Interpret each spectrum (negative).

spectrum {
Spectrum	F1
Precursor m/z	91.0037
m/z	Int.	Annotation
43.0190	472
44.9982	10000	CHO2-
}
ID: Composition C2H3O4-; not identified further. A better scan would help confirm this. Estimated probability 0.95. Observed at 139 s. CE 30.

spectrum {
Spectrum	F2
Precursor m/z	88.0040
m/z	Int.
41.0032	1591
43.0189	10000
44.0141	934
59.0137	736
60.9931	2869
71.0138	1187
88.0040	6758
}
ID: Mass differences fit HCN to 60.9931. Small ions: 41.0032 C2HO-. Observed at 139 s. CE 30.

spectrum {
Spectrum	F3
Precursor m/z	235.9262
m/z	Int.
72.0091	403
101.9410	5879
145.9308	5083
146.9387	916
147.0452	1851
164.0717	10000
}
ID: Reads as inorganic or metal-containing ion. Estimated probability 0.80. Observed at 140 s. CE 30.

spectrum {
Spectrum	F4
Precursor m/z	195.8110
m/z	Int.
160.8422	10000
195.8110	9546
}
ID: Reads as inorganic or metal-containing ion. Estimated probability 0.65. Observed at 140 s. CE 30.

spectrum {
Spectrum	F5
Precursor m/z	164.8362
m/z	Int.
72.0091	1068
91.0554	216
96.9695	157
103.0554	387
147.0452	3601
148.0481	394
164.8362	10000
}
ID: Unknown. Observed at 140 s. CE 30.

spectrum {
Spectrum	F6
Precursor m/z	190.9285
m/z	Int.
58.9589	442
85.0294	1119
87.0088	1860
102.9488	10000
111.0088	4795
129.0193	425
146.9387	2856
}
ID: Reads as inorganic or metal-containing ion. Estimated probability 0.80. Observed at 141 s. CE 30.

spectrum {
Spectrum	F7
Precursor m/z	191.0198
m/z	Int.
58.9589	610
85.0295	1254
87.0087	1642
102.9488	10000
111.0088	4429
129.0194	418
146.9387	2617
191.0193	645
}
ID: Composition C6H7O7-; not identified further. Much of the strong signal is not assigned to this ion. The spectrum may be mixed. Observed at 141 s. CE 30.

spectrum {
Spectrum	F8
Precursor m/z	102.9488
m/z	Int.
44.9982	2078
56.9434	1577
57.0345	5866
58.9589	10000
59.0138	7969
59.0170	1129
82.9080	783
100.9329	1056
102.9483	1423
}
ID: Mass differences fit CO2 to 58.9589, CH2O2 to 56.9434. Observed at 141 s. CE 30.

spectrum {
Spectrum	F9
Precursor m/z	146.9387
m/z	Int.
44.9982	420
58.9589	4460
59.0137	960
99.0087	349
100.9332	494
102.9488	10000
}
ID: Probably not a sample metabolite as such: iron adduct ion, FeC2H3O4-. Estimated probability 0.97. Observed at 142 s. CE 30.

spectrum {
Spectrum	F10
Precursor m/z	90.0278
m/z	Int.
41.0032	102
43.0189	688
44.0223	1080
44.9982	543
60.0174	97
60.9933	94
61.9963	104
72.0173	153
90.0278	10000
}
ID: Composition C3H5O3-; not identified further. What was isolated is the M+1 isotope of that ion. Observed at 142 s. CE 30.

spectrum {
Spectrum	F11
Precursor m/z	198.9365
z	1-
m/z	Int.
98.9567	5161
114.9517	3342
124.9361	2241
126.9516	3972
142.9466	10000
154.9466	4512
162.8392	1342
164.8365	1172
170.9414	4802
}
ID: Reads as inorganic or metal-containing ion. Estimated probability 0.80. Observed at 142 s. CE 30.

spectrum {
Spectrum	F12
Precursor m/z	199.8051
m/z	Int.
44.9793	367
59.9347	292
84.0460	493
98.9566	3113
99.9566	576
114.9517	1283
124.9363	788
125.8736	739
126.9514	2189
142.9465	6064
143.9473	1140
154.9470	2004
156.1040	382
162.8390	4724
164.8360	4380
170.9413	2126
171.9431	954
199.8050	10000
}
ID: Reads as inorganic or metal-containing ion. Estimated probability 0.80. Observed at 142 s. CE 30.

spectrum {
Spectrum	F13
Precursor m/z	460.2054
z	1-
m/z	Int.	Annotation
113.0357	3225	C4H5N2O2-
128.0354	3064	C5H6NO3-
180.1031	10000	C10H14NO2-
197.1300	2286	C10H17N2O2-
223.1093	2988	C11H15N2O3-
241.1195	3831	C11H17N2O4-
254.1516	3101	C12H20N3O3-
266.1520	6353	C15H22O4-•
267.1011	2095	C15H13N3O2-•
284.1622	2324	C13H22N3O4-
298.1417	6699	C13H20N3O5-
300.0403	1670
328.1521	4158	C14H22N3O6-
347.8366	1931
430.1936	3730	C17H28N5O8-
460.2060	5259	C18H30N5O9- (precursor)
}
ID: Composition C18H30N5O9-; not identified further. A better scan would help confirm this. Estimated probability 0.96. Observed at 142 s. CE 30.

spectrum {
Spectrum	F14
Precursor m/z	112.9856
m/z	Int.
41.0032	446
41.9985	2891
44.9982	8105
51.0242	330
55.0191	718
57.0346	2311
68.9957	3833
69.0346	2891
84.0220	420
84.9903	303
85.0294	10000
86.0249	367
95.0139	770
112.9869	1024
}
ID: Composition C2F3O2-; not identified further. Much of the strong signal is not assigned to this ion. The spectrum may be mixed. Observed at 143 s. CE 30.

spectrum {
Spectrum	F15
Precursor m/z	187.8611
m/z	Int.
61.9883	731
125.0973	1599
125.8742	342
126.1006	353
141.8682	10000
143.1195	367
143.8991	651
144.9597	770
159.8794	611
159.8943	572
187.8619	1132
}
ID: Reads as inorganic or metal-containing ion. Estimated probability 0.80. Observed at 143 s. CE 30.

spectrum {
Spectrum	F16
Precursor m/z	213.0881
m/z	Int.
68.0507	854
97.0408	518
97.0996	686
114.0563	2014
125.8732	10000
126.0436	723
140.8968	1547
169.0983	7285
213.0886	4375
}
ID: Ion formula probably C9H13N2O4-. Observed at 143 s. CE 30.

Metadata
Organism: Lacticaseibacillus casei
Mass spectrometer: Thermo Orbitrap Exploris 120
Preparation in this study: Cells grown overnight in MRS, treated with 1.5 mM H2O2 for 2 h at 37 C, washed, pelleted. UPLC (HSS T3 reversed phase) with Orbitrap Exploris 120, positive and negative modes, DDA.
Medium: MRS
Material: bacterial cells
Treatment: hydrogen peroxide oxidative stress
Dose: 1.5 mM
Method: negative ion mode, reversed phase
Genotype: wild type
Time: 2 hours
Data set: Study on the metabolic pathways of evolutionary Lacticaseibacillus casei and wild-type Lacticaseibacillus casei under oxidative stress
